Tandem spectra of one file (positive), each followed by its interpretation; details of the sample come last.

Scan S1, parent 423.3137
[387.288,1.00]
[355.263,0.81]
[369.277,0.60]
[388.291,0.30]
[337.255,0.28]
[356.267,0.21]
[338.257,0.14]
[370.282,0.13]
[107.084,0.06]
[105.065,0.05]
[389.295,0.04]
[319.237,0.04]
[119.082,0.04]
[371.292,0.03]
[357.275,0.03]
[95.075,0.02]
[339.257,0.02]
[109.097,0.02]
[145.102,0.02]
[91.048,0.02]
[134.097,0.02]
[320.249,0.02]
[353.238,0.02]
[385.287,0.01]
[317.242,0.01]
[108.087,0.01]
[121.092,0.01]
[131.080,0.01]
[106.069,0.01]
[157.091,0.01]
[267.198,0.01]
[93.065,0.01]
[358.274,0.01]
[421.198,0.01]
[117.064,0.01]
By mass alone: 105.065 C3H9N2O2+. No formula scored well. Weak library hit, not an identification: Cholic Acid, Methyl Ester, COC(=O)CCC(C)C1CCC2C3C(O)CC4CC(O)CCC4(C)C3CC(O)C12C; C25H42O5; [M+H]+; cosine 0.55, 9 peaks. tR 25.7 min.

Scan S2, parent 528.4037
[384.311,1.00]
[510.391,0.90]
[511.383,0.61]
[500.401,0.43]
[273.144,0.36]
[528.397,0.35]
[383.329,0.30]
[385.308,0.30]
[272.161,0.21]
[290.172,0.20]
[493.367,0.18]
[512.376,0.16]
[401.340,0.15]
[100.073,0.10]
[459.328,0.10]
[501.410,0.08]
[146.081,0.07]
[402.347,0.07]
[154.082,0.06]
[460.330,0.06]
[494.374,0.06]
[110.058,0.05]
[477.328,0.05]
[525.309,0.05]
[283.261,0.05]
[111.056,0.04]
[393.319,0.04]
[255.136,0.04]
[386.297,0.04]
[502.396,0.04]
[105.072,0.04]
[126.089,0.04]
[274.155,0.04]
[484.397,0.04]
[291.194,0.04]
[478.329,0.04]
Neutral losses: H2O to 510.391, H2O + NH3 to 493.367. C28H54N3O6+; most likely C28H53N3O6 as [M+H]+. No structure assigned. tR 25.6 min.

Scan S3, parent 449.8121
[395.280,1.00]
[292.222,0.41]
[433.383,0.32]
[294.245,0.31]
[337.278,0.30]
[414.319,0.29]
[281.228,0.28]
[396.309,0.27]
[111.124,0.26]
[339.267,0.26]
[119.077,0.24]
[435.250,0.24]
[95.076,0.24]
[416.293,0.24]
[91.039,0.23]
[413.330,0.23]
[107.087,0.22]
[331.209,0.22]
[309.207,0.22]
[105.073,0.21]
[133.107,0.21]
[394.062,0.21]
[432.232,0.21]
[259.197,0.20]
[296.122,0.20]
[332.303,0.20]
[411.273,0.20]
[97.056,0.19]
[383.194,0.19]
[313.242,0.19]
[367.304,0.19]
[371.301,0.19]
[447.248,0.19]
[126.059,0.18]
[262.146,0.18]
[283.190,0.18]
By mass alone: 107.087 C8H11+, 91.039 C3H7O3+. No formula scored well. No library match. tR 25.1 min.

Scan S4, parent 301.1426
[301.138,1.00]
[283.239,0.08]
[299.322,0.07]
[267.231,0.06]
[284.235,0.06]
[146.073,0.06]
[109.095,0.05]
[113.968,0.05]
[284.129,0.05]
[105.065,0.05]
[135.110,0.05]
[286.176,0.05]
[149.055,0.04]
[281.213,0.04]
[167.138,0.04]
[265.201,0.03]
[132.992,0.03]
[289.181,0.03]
The ion is C16H22NaO4+. Another ion of the same compound would help confirm this. tR 24.9 min.

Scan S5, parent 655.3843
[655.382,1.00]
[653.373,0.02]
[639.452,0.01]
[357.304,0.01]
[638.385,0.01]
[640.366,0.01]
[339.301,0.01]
Ion formula probably C33H60KO10+. Another ion of the same compound would help confirm this. tR 25.6 min.

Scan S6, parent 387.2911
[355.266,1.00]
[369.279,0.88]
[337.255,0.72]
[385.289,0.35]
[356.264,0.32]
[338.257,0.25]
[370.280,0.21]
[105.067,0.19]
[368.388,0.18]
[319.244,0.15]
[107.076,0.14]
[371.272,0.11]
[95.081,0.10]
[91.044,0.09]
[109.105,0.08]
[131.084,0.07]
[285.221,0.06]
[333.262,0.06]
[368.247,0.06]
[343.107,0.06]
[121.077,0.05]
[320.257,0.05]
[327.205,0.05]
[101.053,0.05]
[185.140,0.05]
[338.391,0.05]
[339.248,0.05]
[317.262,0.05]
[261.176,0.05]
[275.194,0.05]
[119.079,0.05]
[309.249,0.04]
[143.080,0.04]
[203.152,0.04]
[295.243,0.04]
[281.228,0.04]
Neutral losses: H2O to 369.279, CH4O to 355.266. Ranked ion formulas (unconfirmed): C25H39O3+ 0.90. Under C25H39O3+: fragment formulas: 369.279 C25H37O2+, 355.266 C24H35O2+, 337.255 C24H33O+, 319.244 C24H31+. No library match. tR 25.7 min.

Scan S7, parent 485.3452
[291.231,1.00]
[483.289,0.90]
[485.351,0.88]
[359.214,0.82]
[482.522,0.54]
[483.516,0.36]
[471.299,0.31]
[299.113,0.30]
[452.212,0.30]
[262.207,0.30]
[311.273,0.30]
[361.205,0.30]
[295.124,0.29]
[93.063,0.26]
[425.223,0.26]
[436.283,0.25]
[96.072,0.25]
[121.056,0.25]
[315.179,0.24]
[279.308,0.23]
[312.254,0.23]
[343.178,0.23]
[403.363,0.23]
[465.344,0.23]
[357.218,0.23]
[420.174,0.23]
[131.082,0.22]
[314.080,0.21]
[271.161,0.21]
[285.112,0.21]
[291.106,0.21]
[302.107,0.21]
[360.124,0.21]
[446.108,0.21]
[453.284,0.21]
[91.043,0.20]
Ion formula probably C27H49O7+. Another ion of the same compound would help confirm this. Much of the strong signal is not assigned to this ion. tR 25.8 min.

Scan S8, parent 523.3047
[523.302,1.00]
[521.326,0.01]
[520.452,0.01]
The ion is C27H48KO7+. Another ion of the same compound would help confirm this. tR 26.0 min.

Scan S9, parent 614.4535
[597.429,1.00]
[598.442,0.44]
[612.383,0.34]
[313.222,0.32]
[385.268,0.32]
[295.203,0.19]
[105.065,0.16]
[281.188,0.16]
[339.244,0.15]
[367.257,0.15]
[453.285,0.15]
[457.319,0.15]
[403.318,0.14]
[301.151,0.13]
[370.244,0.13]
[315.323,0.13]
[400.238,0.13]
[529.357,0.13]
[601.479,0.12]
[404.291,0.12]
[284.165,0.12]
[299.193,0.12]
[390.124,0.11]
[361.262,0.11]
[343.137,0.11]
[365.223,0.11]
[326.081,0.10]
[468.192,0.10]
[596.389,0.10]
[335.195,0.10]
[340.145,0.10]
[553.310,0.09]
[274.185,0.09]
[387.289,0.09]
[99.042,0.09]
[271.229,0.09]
Neutral losses: NH3 to 597.429. By mass alone: 105.065 C3H9N2O2+. No formula scored well. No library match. tR 25.1 min.

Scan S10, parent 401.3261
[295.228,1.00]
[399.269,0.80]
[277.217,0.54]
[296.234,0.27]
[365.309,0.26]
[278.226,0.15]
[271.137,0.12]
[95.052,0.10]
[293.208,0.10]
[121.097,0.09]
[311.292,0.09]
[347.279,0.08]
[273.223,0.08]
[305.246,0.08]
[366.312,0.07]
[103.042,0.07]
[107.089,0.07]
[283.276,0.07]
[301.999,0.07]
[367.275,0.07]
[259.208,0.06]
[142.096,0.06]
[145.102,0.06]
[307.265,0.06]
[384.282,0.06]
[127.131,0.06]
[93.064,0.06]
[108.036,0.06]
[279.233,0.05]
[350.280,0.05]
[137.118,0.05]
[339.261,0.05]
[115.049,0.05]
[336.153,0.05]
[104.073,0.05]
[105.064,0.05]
By mass alone: 145.102 C11H13+, 115.049 C4H7N2O2+. No formula scored well. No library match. tR 25.6 min.

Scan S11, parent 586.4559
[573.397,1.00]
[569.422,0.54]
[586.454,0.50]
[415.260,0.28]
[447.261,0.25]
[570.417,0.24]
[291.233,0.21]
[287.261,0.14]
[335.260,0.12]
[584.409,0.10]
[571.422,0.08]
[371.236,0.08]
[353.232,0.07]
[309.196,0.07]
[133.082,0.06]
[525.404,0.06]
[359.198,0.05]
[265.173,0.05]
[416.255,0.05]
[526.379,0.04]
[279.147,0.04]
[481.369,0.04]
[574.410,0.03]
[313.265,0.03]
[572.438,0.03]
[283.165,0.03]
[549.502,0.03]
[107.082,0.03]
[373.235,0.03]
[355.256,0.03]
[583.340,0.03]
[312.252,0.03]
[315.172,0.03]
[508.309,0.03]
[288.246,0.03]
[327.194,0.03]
Ion formula probably C29H64NO10+. A better scan would help confirm this. Much of the strong signal is not assigned to this ion. tR 25.2 min.

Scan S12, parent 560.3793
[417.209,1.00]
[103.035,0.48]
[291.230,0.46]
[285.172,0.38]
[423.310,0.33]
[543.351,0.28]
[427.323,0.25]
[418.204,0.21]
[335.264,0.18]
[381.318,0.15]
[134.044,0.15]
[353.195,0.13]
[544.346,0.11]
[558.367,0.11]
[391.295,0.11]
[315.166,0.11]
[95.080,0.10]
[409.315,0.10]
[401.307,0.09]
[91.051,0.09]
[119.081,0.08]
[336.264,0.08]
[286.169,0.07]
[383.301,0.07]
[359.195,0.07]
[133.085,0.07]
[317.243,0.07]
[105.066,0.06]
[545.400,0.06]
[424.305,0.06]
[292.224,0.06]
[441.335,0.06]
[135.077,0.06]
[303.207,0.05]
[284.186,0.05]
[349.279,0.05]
Neutral losses: NH3 to 543.351. By mass alone: 119.081 C4H11N2O2+. No formula scored well. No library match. tR 25.7 min.

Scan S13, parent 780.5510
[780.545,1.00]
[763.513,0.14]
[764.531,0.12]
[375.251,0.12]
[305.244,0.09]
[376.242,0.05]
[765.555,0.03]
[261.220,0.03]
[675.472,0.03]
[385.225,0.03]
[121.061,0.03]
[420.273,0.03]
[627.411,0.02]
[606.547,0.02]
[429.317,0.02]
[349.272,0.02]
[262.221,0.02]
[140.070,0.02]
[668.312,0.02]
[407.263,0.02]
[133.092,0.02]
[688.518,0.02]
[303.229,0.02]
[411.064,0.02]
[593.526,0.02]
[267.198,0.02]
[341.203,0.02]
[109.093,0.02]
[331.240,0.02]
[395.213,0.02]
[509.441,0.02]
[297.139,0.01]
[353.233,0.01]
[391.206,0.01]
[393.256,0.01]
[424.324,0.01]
C40H78NO13+; most likely C40H74O13 as [M+NH4]+. No structure assigned. A better scan would help confirm this. tR 26.1 min.
Structure candidates for C40H74O13 [M+NH4]+, most likely first: CCCCCCCCCCc1ccc(OCCOCCOCCOCCOCCOCCOCCOCCOCCOCCOCCOCCO)cc1 (in silico) 11%; CCCCCCCCCc1cc(C)ccc1OCCOCCOCCOCCOCCOCCOCCOCCOCCOCCOCCOCCO 3%; other 86%

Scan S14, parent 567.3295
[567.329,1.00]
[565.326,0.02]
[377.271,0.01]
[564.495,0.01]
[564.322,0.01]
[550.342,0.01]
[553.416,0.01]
Ion formula probably C29H52KO8+. Another ion of the same compound would help confirm this. tR 25.8 min.

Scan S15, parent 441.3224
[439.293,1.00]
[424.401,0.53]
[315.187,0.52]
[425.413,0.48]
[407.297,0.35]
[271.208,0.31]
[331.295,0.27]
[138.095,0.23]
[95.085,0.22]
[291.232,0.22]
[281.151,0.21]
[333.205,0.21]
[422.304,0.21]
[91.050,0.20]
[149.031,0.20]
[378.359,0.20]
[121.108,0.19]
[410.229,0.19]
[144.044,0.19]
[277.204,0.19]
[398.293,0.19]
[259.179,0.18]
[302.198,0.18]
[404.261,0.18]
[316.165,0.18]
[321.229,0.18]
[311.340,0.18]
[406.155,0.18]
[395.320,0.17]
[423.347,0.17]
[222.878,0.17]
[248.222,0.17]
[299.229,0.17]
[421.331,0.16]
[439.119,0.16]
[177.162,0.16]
The ion is C25H45O6+. Another ion of the same compound would help confirm this. Much of the strong signal is not assigned to this ion. tR 25.8 min.

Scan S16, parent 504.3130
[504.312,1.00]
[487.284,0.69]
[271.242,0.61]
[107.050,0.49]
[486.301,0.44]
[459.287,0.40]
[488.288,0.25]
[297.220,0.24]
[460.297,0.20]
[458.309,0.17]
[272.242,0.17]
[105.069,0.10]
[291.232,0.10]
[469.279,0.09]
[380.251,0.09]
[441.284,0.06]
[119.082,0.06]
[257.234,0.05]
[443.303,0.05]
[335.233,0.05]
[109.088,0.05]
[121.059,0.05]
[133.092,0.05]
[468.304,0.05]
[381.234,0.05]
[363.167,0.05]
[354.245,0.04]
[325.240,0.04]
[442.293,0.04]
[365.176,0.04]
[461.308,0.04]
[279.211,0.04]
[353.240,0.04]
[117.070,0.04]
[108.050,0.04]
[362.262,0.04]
Neutral losses: NH3 to 487.284, H2O to 486.301, CH3NO to 459.287, CH2O2 to 458.309. Ion formula probably C32H42NO4+. tR 25.0 min.
Structure candidates for C32H41NO4 [M+H]+, most likely first: C=CC1(C)C=C(C)C2C3C(Oc4ccc(cc4)CC4(O)CC(C(=O)N4)C(=O)C31)C1C(C)CC(C)CC21C 38%; C=CC1(C)C=C(C)C2C3C(Oc4ccc(cc4)CC4(O)CC(=C(O)C31)C(=O)N4)C1C(C)CC(C)CC21C 8%; other 54%

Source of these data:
Organisms in the study include: Salinispora, Pseudomonas stutzeri, Pseudomonas plecoglossicida, Bacillus velezensis
Instrument: micrOTOF-Q II
Preparation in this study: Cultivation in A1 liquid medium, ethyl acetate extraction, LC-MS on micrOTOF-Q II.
Medium: A1 liquid medium
Extract: ethyl acetate
Material: culture extract
Dataset: Dataset Creation from GNPS Molcular Networking - LOTE03
